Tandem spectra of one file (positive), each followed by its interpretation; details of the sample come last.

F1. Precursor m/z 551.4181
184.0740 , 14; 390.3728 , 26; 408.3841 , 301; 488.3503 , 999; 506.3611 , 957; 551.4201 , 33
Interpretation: Tentative composition C28H60N2O6P+. This scan alone may not settle the call. Estimated probability 0.70. Eluted at 794 s.
Peak formulas, by exact mass: m/z 551.4201 C28H60N2O6P+ precursor; m/z 506.3611 C26H53NO6P+; m/z 488.3503 C26H51NO5P+; m/z 408.3841 C26H50NO2+

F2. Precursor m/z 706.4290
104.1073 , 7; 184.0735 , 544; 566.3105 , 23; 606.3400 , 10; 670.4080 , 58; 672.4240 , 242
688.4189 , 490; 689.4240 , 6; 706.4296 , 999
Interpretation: Tentative composition C35H65NO11P+. Eluted at 796 s.
Peak formulas, by exact mass: m/z 706.4296 C35H65NO11P+ precursor; m/z 688.4189 C35H63NO10P+; m/z 670.4080 C35H61NO9P+; m/z 566.3105 C26H49NO10P+

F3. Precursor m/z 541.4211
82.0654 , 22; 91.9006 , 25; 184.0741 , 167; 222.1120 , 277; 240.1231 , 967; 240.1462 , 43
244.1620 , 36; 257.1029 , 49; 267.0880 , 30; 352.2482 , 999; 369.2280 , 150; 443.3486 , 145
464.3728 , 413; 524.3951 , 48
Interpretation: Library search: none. Ranked ion formulas (unconfirmed): C30H57N2O6+ (score 0.20, explains 91%). Eluted at 796 s.

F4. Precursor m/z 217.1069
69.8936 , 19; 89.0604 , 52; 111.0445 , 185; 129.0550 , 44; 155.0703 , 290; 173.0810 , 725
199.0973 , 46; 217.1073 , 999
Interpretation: [M+H]+ of C10H16O5; a weak lead is Lactone G (AA-DEG), O=C1CCCCC(=O)OCCOCCO1 or something close to it. Estimated probability 0.64. Eluted at 798 s.
Peak formulas, by exact mass: m/z 217.1073 C10H17O5+ precursor; m/z 199.0973 C10H15O4+; m/z 173.0810 C8H13O4+; m/z 155.0703 C8H11O3+; m/z 129.0550 C6H9O3+; m/z 111.0445 C6H7O2+; m/z 89.0604 C4H9O2+
Possible structures (probability): Lactone G (AA-DEG), O=C1CCCCC(=O)OCCOCCO1 as [M+H]+ (32%); bis(2-hydroxyethyl) hexanedioate, O=C(CCCCC(=O)OCCO)OCCO as [M+H-H2O]+ (7%); 6-[2-(2-hydroxyethoxy)ethoxy]-6-oxohexanoic acid, O=C(O)CCCCC(=O)OCCOCCO as [M+H-H2O]+ (6%); none of these (55%)

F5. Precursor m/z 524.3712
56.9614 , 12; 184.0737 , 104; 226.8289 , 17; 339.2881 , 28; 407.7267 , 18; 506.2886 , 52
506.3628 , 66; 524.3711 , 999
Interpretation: Tentative composition C26H55NO7P+. Estimated probability 0.66. Eluted at 801 s.
Peak formulas, by exact mass: m/z 524.3711 C26H55NO7P+ precursor; m/z 506.3628 C26H53NO6P+

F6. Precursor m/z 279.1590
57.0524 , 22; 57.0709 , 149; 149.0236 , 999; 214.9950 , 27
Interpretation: Likely formula C16H22O4 ([M+H]+, ion C16H23O4+). This scan alone may not settle the call. Estimated probability 0.71. Eluted at 802 s.
Peak formulas, by exact mass: m/z 149.0236 C8H5O3+; m/z 57.0709 C4H9+
Possible structures for C16H22O4 [M+H]+ (probability): Dibutyl phthalate, CCCCOC(=O)c1ccccc1C(=O)OCCCC (30%); Diisobutyl phthalate, CC(C)COC(=O)c1ccccc1C(=O)OCC(C)C (12%); MEHP, CCCCC(CC)COC(=O)c1ccccc1C(=O)O (4%); none of these (54%)

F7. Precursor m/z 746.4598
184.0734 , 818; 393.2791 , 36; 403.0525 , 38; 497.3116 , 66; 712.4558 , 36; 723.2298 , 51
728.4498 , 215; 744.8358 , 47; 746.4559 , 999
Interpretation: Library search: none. Ranked ion formulas (unconfirmed): C36H70NNaO11P+ (score 0.15, explains 83%). Eluted at 802 s.

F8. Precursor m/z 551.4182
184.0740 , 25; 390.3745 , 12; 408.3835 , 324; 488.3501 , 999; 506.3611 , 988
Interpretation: Tentative composition C28H60N2O6P+. This scan alone may not settle the call. Estimated probability 0.62. Eluted at 805 s.
Peak formulas, by exact mass: m/z 506.3611 C26H53NO6P+; m/z 488.3501 C26H51NO5P+; m/z 408.3835 C26H50NO2+

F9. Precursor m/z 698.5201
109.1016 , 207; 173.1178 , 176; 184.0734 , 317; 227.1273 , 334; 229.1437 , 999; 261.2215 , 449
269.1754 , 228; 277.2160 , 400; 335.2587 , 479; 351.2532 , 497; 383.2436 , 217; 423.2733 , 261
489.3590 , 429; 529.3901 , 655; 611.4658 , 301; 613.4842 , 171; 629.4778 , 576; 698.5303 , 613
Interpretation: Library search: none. Formula: undetermined. By mass alone: 173.1178 C9H17O3+, 109.1016 C8H13+. Eluted at 805 s.

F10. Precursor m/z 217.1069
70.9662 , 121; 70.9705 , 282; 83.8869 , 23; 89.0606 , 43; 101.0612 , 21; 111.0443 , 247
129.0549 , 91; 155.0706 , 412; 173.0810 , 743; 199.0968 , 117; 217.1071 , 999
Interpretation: [M+H]+ of C10H16O5; a weak lead is Lactone G (AA-DEG), O=C1CCCCC(=O)OCCOCCO1 or something close to it. Estimated probability 0.61. Eluted at 809 s.
Peak formulas, by exact mass: m/z 217.1071 C10H17O5+ precursor; m/z 199.0968 C10H15O4+; m/z 173.0810 C8H13O4+; m/z 155.0706 C8H11O3+; m/z 129.0549 C6H9O3+; m/z 111.0443 C6H7O2+; m/z 89.0606 C4H9O2+
Possible structures (probability): Lactone G (AA-DEG), O=C1CCCCC(=O)OCCOCCO1 as [M+H]+ (31%); bis(2-hydroxyethyl) hexanedioate, O=C(CCCCC(=O)OCCO)OCCO as [M+H-H2O]+ (7%); 6-[2-(2-hydroxyethoxy)ethoxy]-6-oxohexanoic acid, O=C(O)CCCCC(=O)OCCOCCO as [M+H-H2O]+ (6%); none of these (56%)

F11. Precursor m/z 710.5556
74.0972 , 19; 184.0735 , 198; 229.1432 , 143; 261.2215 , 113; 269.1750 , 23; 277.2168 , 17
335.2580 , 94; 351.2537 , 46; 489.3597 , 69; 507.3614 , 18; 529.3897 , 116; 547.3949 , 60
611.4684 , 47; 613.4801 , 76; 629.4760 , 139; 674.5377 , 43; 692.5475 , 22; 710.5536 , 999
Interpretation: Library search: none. Formula: undetermined. By mass alone: 74.0972 C4H12N+. Eluted at 809 s.

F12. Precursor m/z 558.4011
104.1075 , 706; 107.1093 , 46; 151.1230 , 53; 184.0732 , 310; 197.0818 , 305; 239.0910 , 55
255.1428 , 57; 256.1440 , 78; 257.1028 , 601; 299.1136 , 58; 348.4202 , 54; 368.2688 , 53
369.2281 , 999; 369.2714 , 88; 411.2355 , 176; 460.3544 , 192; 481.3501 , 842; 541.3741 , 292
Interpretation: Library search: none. Formula: undetermined. Losses from the precursor: NH3 to 541.3741. By mass alone: 151.1230 C9H15N2+, 104.1075 C5H14NO+. Possible markers: 104.1075 (choline). Eluted at 810 s.

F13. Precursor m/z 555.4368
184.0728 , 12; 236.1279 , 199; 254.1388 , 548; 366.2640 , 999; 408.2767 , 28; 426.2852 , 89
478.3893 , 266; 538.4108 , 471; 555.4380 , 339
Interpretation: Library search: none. Ranked ion formulas (unconfirmed): C31H59N2O6+ (score 0.60, explains 96%). If right, neutral C31H55NO6, [M+NH4]+. Assuming C31H59N2O6+: fragment formulas: 538.4108 C31H56NO6+, 478.3893 C29H52NO4+, 426.2852 C23H40NO6+, 366.2640 C21H36NO4+, 254.1388 C13H20NO4+, 236.1279 C13H18NO3+. Eluted at 812 s.

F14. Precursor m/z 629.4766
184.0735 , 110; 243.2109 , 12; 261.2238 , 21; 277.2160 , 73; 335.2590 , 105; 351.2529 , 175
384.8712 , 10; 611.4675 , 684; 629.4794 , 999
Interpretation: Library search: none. Ranked ion formulas (unconfirmed): C37H66NaO6+ (score 0.19, explains 90%). Eluted at 813 s.

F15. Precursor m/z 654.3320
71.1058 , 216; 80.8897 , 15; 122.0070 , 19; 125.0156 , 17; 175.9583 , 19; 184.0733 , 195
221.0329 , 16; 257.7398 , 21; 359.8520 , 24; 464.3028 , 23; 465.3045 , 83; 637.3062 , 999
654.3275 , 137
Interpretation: Tentative composition C33H54NO8P2+. This scan alone may not settle the call. Estimated probability 0.64. Eluted at 815 s.
Peak formulas, by exact mass: m/z 654.3275 C33H54NO8P2+ precursor; m/z 637.3062 C33H51O8P2+
Possible structures for C33H50O8P2 [M+NH4]+ (probability): CC(C)(C)c1ccc(OP2(=O)OCC3(CO2)COP(=O)(Oc2ccc(C(C)(C)C)cc2C(C)(C)C)OC3)c(C(C)(C)C)c1 (24%); CC(C)(C)c1cccc(C(C)(C)C)c1OP1(=O)OCC2(CO1)COP(=O)(Oc1c(C(C)(C)C)cccc1C(C)(C)C)OC2 (in silico) (3%); none of these (73%)

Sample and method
MS platform: Q Exactive
Material: lipid standard mix
Run type: standard
Title: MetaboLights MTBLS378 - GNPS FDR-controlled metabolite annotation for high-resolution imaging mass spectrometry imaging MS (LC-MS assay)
